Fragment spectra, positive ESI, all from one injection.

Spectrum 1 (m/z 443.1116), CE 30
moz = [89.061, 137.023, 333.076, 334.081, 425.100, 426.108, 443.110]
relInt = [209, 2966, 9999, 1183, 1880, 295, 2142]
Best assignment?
Formula candidates: C18H23N2O9S+ (score 0.13, explains 72%). Elutes at 14.6 min.

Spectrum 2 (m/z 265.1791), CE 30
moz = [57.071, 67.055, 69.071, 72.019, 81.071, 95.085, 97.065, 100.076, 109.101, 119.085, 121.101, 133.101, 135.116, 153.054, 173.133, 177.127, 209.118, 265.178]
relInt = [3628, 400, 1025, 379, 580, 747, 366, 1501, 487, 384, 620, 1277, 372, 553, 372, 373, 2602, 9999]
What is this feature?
Losses from the precursor: C4H8 to 209.118. Fragments with one fitting formula: 173.133 C13H17+, 133.101 C10H13+, 121.101 C9H13+, 109.101 C8H13+, 100.076 C5H10NO+, 97.065 C6H9O+, 95.085 C7H11+. Elutes at 14.6 min.

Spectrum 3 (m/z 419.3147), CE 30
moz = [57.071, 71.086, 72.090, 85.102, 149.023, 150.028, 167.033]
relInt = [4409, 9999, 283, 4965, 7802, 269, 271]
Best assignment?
Fragments with one fitting formula: 85.102 C6H13+, 71.086 C5H11+. Elutes at 14.6 min.

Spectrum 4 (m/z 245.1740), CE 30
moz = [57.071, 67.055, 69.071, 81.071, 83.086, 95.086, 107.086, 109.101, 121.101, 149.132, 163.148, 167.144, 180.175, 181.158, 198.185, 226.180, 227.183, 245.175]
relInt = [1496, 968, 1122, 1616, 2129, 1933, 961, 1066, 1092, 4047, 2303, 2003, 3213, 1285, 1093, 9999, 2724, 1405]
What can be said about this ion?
Ion C13H25O4+, likely [M+H]+ of C13H24O4; structure open. Elutes at 14.6 min.

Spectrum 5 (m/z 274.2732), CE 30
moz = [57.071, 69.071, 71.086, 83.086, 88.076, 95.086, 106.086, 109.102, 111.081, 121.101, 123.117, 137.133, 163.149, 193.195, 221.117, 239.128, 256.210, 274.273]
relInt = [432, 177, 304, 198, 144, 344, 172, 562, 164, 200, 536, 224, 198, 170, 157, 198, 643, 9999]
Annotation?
Fragments with one fitting formula: 106.086 C4H12NO2+, 88.076 C4H10NO+, 71.086 C5H11+, 57.071 C4H9+. Elutes at 14.6 min.

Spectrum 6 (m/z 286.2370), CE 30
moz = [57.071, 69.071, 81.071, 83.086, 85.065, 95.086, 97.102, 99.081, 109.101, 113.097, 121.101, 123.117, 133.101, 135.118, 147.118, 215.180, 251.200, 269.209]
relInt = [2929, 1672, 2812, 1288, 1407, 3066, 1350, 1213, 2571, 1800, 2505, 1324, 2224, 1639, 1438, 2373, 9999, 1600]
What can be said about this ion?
Ion C16H32NO3+, likely [M+NH4]+ of C16H28O3; structure open. Elutes at 14.6 min.
Peak assignments: 57.071: C4H9+; 69.071: C5H9+; 81.071: C6H9+; 83.086: C6H11+; 85.065: C5H9O+; 95.086: C7H11+; 97.102: C7H13+; 99.081: C6H11O+; 109.101: C8H13+; 113.097: C7H13O+; 121.101: C9H13+; 123.117: C9H15+; 133.101: C10H13+; 135.118: C10H15+; 147.118: C11H15+; 215.180: C16H23+ (loss of H9NO3)

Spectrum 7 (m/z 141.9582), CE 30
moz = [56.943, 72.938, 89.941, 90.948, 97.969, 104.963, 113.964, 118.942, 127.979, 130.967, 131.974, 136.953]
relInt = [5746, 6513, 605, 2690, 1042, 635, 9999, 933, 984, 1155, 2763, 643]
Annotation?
Likely inorganic or metal-containing ion. Elutes at 14.7 min.

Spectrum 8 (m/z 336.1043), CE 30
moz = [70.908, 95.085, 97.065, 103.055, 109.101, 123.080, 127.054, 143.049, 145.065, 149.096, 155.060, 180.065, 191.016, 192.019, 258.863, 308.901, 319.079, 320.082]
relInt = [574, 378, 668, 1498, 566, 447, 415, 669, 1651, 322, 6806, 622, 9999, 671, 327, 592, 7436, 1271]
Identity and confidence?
Ion C20H18NO2S+, likely [M+NH4]+ of C20H14O2S; structure open. Elutes at 14.7 min.

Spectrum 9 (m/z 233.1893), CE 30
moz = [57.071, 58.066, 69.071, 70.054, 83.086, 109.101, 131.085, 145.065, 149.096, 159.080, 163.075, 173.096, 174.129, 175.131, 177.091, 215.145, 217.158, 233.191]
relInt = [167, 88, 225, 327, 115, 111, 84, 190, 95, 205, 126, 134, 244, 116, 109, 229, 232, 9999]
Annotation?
Tentative composition C16H25O+. Elutes at 14.7 min.

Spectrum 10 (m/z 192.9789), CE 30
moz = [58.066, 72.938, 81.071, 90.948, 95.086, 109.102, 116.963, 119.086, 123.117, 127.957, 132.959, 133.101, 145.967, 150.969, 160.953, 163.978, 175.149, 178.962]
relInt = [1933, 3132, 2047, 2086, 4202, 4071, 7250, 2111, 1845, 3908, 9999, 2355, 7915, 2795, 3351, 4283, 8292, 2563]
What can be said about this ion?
Likely inorganic or metal-containing ion. Elutes at 14.7 min.

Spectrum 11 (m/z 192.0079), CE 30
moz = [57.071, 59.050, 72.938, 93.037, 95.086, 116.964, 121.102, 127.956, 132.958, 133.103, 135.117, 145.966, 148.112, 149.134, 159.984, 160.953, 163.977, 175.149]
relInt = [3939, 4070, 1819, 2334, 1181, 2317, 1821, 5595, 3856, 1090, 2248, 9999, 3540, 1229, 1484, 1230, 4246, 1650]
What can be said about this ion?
Likely inorganic or metal-containing ion. Elutes at 14.7 min.

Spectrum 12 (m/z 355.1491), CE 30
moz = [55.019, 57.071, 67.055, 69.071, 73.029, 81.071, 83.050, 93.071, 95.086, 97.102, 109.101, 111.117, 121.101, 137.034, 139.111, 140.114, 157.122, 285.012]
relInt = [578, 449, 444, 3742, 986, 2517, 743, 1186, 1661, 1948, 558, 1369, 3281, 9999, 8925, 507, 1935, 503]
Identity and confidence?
Tentative composition C16H23N2O7+. This spectrum alone may not be enough to confirm it. Elutes at 14.7 min.

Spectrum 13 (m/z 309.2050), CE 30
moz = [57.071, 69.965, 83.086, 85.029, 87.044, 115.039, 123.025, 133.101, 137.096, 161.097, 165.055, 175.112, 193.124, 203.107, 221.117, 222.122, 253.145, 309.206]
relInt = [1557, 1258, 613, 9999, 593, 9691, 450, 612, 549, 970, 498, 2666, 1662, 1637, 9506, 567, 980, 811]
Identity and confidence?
Ion C18H29O4+, likely [M+H]+ of C18H28O4; structure open. Elutes at 14.7 min.
Peak assignments: 57.071: C4H9+; 83.086: C6H11+; 85.029: C4H5O2+; 87.044: C4H7O2+; 115.039: C5H7O3+; 133.101: C10H13+; 137.096: C9H13O+; 161.097: C11H13O+; 165.055: C9H9O3+; 175.112: C12H15O+; 193.124: C12H17O2+; 221.117: C13H17O3+ (loss of C5H12O); 253.145: C14H21O4+ (loss of C4H8); 309.206: C18H29O4+ (precursor)

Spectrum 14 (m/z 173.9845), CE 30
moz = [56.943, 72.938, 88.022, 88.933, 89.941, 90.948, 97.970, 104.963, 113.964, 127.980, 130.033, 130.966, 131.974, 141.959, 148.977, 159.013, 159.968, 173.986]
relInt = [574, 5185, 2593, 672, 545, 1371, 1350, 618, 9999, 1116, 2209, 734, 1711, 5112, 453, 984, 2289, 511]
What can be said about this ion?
Likely inorganic or metal-containing ion. Elutes at 14.7 min.

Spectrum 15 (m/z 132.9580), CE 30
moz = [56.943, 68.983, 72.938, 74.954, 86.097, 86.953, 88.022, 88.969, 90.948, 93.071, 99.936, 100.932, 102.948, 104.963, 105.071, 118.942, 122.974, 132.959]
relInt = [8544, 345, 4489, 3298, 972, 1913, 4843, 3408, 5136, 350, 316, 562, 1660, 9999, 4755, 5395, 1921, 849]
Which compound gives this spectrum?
Likely inorganic or metal-containing ion. Elutes at 14.7 min.

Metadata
Source: Homo sapiens
Mass spectrometer: Agilent 6545 QTOF
Genotype: KDM2B knockdown (shKDM2B)
Extract: 80% methanol
Material: breast cancer cells
Strain: MDA-MB-231
This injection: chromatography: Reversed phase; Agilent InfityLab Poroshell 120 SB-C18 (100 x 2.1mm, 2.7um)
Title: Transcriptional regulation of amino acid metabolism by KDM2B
